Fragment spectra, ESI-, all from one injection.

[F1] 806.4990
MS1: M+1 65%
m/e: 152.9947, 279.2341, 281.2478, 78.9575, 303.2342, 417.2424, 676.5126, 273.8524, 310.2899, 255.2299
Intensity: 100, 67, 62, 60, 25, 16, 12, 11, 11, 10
The ion is C44H73NO10P-. This scan alone may not settle the call. tR 2.9 min. Collision energy 32.5.

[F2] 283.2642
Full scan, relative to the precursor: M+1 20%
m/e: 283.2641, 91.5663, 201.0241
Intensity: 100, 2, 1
The ion is C18H35O2-. This scan alone may not settle the call. tR 2.9 min. Collision energy 32.5.

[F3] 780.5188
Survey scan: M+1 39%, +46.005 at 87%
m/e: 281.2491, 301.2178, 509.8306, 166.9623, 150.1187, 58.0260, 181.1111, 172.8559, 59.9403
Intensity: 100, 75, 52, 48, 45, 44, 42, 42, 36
A weak lead: PE 38:5;O, C43H76NO9P, [M-H]-. Confidence 0.56. tR 2.9 min. Collision energy 32.5.
Assigned peaks: m/z 301.2178 C20H29O2-; m/z 281.2491 C18H33O2-; m/z 181.1111 C10H15NO2-•

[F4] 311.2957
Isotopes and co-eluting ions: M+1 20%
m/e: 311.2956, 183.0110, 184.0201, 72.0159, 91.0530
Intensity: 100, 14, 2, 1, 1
Ion C20H39O2-, likely [M-H]- of C20H40O2; structure open. tR 2.9 min. Collision energy 32.5.

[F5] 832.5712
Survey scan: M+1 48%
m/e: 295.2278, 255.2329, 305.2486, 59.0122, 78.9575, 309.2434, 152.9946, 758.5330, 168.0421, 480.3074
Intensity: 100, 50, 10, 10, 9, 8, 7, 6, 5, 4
Best ion formula, uncertain: C44H83NO11P-. tR 2.9 min. Collision energy 32.5.
Assigned peaks: m/z 758.5330 C41H77NO9P- (loss of C3H6O2); m/z 309.2434 C19H33O3-; m/z 305.2486 C20H33O2-; m/z 295.2278 C18H31O3-; m/z 255.2329 C16H31O2-; m/z 168.0421 C4H11NO4P-

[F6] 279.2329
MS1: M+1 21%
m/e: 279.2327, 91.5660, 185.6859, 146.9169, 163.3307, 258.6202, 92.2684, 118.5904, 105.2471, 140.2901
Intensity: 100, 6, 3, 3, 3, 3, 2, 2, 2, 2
Best ion formula, uncertain: C18H31O2-. This scan alone may not settle the call. tR 2.9 min. Collision energy 32.5.

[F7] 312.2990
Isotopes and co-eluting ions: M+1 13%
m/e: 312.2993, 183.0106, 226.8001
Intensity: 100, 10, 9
Best ion formula, uncertain: C20H39O2-. What was isolated is the M+1 isotope of that ion. tR 2.9 min. Collision energy 32.5.

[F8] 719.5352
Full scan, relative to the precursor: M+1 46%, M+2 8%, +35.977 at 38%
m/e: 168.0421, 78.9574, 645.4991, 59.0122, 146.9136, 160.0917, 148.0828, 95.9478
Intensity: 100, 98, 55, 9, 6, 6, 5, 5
Probably SM 31:1;O2, C36H73N2O6P, as [M+CH3COO]-. tR 2.9 min. Collision energy 32.5.

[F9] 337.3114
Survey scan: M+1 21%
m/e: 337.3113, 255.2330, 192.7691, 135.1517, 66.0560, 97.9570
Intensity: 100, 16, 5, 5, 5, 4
Best ion formula, uncertain: C22H41O2-. tR 2.9 min. Collision energy 32.5.

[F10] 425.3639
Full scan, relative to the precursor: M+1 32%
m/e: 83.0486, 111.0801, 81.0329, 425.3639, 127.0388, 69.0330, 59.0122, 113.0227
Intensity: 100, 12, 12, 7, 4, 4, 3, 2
Ion C26H49O4-, likely [M-H]- of C26H50O4; structure open. Much of the strong signal is not assigned to this ion. tR 3.0 min. Collision energy 32.5.

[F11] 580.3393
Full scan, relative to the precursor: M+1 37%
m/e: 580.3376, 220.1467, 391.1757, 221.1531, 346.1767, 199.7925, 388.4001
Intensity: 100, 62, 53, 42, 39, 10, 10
Best ion formula, uncertain: C33H46N3O6-. Confidence 0.55. tR 3.0 min. Collision energy 32.5.
Assigned peaks: m/z 580.3376 C33H46N3O6- (precursor); m/z 346.1767 C18H24N3O4-; m/z 221.1531 C12H19N3O-•; m/z 220.1467 C14H20O2-•

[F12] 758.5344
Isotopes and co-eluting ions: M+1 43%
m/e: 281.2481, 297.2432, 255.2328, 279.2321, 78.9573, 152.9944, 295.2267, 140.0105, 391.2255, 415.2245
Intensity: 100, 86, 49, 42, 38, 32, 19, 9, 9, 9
A weak lead: PE 36:2;O, C41H78NO9P, [M-H]-. Confidence 0.63. tR 3.0 min. Collision energy 32.5.
Assigned peaks: m/z 415.2245 C21H36O6P-; m/z 391.2255 C19H36O6P-; m/z 297.2432 C18H33O3-; m/z 295.2267 C18H31O3-; m/z 281.2481 C18H33O2-; m/z 279.2321 C18H31O2-; m/z 255.2328 C16H31O2-

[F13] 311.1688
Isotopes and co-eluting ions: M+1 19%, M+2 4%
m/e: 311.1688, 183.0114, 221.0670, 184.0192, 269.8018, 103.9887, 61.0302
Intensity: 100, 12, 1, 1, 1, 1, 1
[M-H]- of C17H28O3S; a weak lead is C11-LAS, CCCCCCC(CCCC)c1ccc(S(=O)(=O)O)cc1 or something close to it. Confidence 0.59. tR 3.0 min. Collision energy 32.5.
Assigned peaks: m/z 311.1688 C17H27O3S- (precursor); m/z 183.0114 C8H7O3S- (loss of C9H20); m/z 61.0302 C2H5O2-
Chance of each structure for C17H28O3S [M-H]-: 4-undecan-3-ylbenzenesulfonic acid, CCCCCCCCC(CC)c1ccc(S(=O)(=O)O)cc1 16%; C11-LAS, CCCCCCC(CCCC)c1ccc(S(=O)(=O)O)cc1 11%; 4-undecylbenzenesulfonic acid, CCCCCCCCCCCc1ccc(S(=O)(=O)O)cc1 9%; 4-undecan-2-ylbenzenesulfonic acid, CCCCCCCCCC(C)c1ccc(S(=O)(=O)O)cc1 6%; none of these 58%

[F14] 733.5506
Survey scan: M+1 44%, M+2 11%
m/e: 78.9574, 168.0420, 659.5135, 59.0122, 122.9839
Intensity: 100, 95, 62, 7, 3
The ion is C39H78N2O8P-. Confidence 0.99. tR 3.0 min. Collision energy 32.5.
Assigned peaks: m/z 659.5135 C36H72N2O6P- (loss of C3H6O2); m/z 168.0420 C4H11NO4P-

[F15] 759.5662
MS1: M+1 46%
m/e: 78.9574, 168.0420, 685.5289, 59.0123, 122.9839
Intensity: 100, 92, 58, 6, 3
The ion is C41H80N2O8P-. Confidence 1.00. tR 3.0 min. Collision energy 32.5.
Assigned peaks: m/z 685.5289 C38H74N2O6P- (loss of C3H6O2); m/z 168.0420 C4H11NO4P-

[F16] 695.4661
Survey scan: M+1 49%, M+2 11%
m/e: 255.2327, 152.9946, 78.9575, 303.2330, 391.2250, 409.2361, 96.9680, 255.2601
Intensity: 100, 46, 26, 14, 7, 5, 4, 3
Probably PA 34:1, C37H71O8P, as [M+Na-2H]-. This ion alone may not settle the call. Confidence 0.73. tR 3.0 min. Collision energy 32.5.
Assigned peaks: m/z 409.2361 C19H38O7P-; m/z 391.2250 C19H36O6P-; m/z 303.2330 C20H31O2-; m/z 255.2327 C16H31O2-

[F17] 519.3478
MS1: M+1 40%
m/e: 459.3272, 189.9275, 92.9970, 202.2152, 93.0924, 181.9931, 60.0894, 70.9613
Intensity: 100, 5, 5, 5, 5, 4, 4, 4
Best ion formula, uncertain: C34H47O4-. Confidence 0.50. tR 3.0 min. Collision energy 32.5.
Assigned peaks: m/z 459.3272 C32H43O2- (loss of C2H4O2)

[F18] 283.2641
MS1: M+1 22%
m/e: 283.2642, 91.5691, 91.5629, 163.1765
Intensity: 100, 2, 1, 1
Best ion formula, uncertain: C18H35O2-. This scan alone may not settle the call. tR 3.1 min. Collision energy 32.5.

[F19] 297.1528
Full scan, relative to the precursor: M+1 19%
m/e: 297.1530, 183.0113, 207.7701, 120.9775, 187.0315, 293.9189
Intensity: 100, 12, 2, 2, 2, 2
Best ion formula, uncertain: C16H25O3S-. This scan alone may not settle the call. Confidence 0.72. tR 3.1 min. Collision energy 32.5.
Assigned peaks: m/z 297.1530 C16H25O3S- (precursor); m/z 183.0113 C8H7O3S- (loss of C8H18)

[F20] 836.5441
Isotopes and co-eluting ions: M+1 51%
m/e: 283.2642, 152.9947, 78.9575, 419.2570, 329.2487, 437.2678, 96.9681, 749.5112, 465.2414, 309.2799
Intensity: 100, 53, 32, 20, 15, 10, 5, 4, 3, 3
A weak lead: PS 40:5, C46H80NO10P, [M-H]-. Confidence 0.52. tR 3.1 min. Collision energy 32.5.
Assigned peaks: m/z 749.5112 C43H74O8P- (loss of C3H5NO2); m/z 437.2678 C21H42O7P-; m/z 419.2570 C21H40O6P-; m/z 329.2487 C22H33O2-; m/z 283.2642 C18H35O2-; m/z 152.9947 C3H6O5P-

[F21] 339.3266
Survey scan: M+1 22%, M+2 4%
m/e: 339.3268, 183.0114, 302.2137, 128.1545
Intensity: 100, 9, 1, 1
Best ion formula, uncertain: C22H43O2-. May be an in-source fragment. tR 3.1 min. Collision energy 32.5.

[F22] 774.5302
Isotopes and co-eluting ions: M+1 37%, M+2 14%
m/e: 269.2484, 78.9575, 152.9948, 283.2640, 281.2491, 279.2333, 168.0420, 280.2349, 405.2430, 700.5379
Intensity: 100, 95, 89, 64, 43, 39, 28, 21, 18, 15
Ion C41H77NO10P-, likely [M-H]- of C41H78NO10P; structure open. Likely class: Glycerophospholipids. Confidence 0.87. tR 3.1 min. Collision energy 32.5.
Assigned peaks: m/z 405.2430 C27H33O3-; m/z 283.2640 C18H35O2-; m/z 281.2491 C18H33O2-; m/z 279.2333 C18H31O2-; m/z 269.2484 C17H33O2-; m/z 168.0420 C4H11NO4P-; m/z 152.9948 C3H6O5P-

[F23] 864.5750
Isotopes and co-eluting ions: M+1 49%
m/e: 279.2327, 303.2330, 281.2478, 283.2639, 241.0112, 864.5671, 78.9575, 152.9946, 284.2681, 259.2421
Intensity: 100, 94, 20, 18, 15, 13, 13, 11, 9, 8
Ion C48H83NO10P-, likely [M+CH3COO]- of C46H80NO8P; structure open. Confidence 0.87. tR 3.1 min. Collision energy 32.5.
Assigned peaks: m/z 864.5671 C48H83NO10P- (precursor); m/z 303.2330 C20H31O2-; m/z 283.2639 C18H35O2-; m/z 281.2478 C18H33O2-; m/z 279.2327 C18H31O2-; m/z 259.2421 C19H31-; m/z 241.0112 C6H10O8P-

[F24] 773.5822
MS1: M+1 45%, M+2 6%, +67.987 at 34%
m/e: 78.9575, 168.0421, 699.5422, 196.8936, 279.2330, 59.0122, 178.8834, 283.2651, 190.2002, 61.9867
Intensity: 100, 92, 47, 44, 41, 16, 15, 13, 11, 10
Best ion formula, uncertain: C42H82N2O8P-. tR 3.1 min. Collision energy 32.5.

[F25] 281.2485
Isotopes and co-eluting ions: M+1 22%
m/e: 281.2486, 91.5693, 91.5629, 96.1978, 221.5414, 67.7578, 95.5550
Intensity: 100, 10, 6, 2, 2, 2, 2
Best ion formula, uncertain: C18H33O2-. This scan alone may not settle the call. tR 3.1 min. Collision energy 32.5.

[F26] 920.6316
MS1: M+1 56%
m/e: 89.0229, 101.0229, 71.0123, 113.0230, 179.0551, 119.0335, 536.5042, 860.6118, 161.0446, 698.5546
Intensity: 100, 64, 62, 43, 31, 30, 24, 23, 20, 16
Ion C48H90NO15-, likely [M+CH3COO]- of C46H87NO13; structure open. Much of the strong signal is not assigned to this ion. tR 3.1 min. Collision energy 32.5.

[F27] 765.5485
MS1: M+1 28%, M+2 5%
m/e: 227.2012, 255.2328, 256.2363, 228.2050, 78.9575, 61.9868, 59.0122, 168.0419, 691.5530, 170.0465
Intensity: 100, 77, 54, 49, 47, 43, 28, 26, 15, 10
Best ion formula, uncertain: C40H79NO10P-. What was isolated is the M+1 isotope of that ion. tR 3.2 min. Collision energy 32.5.

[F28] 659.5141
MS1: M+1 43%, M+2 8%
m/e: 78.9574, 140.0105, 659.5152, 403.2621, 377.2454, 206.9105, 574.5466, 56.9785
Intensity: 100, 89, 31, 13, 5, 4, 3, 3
Best ion formula, uncertain: C36H72N2O6P-. This scan alone may not settle the call. tR 3.2 min. Collision energy 32.5.

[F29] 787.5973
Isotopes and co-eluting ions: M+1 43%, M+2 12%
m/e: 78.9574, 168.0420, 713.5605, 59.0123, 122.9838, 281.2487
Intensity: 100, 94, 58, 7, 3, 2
The ion is C43H84N2O8P-. Likely class: Sphingolipids. Confidence 1.00. tR 3.2 min. Collision energy 32.5.
Assigned peaks: m/z 713.5605 C40H78N2O6P- (loss of C3H6O2); m/z 168.0420 C4H11NO4P-

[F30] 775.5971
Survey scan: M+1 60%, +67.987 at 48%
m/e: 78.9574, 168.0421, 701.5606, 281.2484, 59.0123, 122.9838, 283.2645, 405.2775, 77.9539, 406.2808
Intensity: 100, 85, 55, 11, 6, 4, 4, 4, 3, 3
The ion is C42H84N2O8P-. Confidence 1.00. tR 3.2 min. Collision energy 32.5.
Assigned peaks: m/z 701.5606 C39H78N2O6P- (loss of C3H6O2); m/z 283.2645 C18H35O2-; m/z 281.2484 C18H33O2-; m/z 168.0421 C4H11NO4P-

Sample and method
Organism or sample type: Homo sapiens
Instrument: Thermo Q Exactive Orbitrap
Preparation in this study: 10 uL whole blood extracted with 90 uL cold methanol, vortexed, centrifuged. Reversed-phase C18 (Kinetex), Q Exactive Orbitrap, positive and negative modes, full MS 125-1500 m/z, top 10 data-dependent MS2.
Sample: extract: methanol; clinical group: MSUD after liver transplant; method: reversed-phase C18, negative mode; material: whole blood; sample source: Whole blood
Data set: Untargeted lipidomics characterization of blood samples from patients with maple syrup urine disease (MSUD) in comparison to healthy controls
